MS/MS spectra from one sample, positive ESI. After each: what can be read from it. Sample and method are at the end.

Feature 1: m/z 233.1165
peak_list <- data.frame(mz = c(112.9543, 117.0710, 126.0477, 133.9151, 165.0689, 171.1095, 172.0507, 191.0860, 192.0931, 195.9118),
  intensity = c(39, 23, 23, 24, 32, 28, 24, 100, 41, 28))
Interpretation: Ion formula probably C14H17O3+. Some main peaks are unassigned, so the spectrum may be mixed. RT = 3.9 min CE 15.

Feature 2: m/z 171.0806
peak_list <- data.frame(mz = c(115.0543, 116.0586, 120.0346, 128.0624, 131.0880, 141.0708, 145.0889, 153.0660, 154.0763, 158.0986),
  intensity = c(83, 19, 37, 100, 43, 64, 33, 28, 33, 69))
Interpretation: C12H11O+; most likely C12H10O as [M+H]+. No structure assigned. RT = 3.9 min CE 15.

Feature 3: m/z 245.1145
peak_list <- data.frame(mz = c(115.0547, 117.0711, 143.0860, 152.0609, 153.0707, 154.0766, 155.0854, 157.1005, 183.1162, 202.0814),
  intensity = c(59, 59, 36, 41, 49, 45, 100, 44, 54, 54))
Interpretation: Ion formula probably C13H18NaO3+. This ion alone may not settle the call. (p = 0.76). RT = 3.9 min CE 15.
Fragment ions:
  115.0547 C9H7+
  117.0711 C9H9+
  143.0860 C11H11+
  153.0707 C12H9+
  155.0854 C12H11+
  157.1005 C12H13+

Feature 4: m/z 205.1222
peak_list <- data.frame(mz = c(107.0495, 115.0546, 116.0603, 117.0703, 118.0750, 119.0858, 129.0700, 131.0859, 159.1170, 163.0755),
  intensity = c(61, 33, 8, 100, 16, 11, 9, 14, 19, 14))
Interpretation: [M+H-H2O]+ of C13H18O3; best candidate, uncertain: 2-Hydroxyibuprofen, CC(C(=O)O)c1ccc(CC(C)(C)O)cc1. (p = 0.58). RT = 3.9 min CE 15.
Structure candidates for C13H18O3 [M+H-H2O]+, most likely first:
  58% 2-Hydroxyibuprofen, CC(C(=O)O)c1ccc(CC(C)(C)O)cc1
  42% none of these
Fragment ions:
  107.0495 C7H7O+
  115.0546 C9H7+
  117.0703 C9H9+
  119.0858 C9H11+
  129.0700 C10H9+
  131.0859 C10H11+
  159.1170 C12H15+
  163.0755 C10H11O2+

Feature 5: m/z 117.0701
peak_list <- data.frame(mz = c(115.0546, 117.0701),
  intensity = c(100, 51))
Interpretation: The ion is C9H9+. RT = 4.0 min CE 15.

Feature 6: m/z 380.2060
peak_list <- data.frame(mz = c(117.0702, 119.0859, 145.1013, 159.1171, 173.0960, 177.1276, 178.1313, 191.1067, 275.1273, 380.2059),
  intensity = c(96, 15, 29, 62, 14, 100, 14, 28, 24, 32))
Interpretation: Ion formula probably C20H30NO6+. (p = 0.79). RT = 4.0 min CE 15.
Fragment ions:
  117.0702 C9H9+
  119.0859 C9H11+
  145.1013 C11H13+
  159.1171 C12H15+
  173.0960 C12H13O+
  177.1276 C12H17O+
  191.1067 C12H15O2+
  275.1273 C16H19O4+
  380.2059 precursor

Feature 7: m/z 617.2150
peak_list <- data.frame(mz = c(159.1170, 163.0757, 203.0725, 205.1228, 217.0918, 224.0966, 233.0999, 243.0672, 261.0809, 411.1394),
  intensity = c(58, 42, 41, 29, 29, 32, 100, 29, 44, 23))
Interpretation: Reads as multiply charged ion. This ion alone may not settle the call. (p = 0.90). RT = 4.1 min CE 15.

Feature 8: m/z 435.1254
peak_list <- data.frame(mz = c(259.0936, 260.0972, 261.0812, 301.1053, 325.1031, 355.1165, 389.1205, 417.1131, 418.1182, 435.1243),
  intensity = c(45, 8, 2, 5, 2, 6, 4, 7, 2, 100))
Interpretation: C19H24NaO10+; most likely C19H24O10 as [M+Na]+. No structure assigned. (p = 0.72). RT = 4.1 min CE 15.
Fragment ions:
  259.0936 C13H16NaO4+
  261.0812 C7H17O10+
  325.1031 C17H18NaO5+
  355.1165 C18H20NaO6+
  389.1205 C18H22NaO8+
  417.1131 C19H22NaO9+
  435.1243 precursor

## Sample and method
Acquired on: Waters SYNAPT G2-S
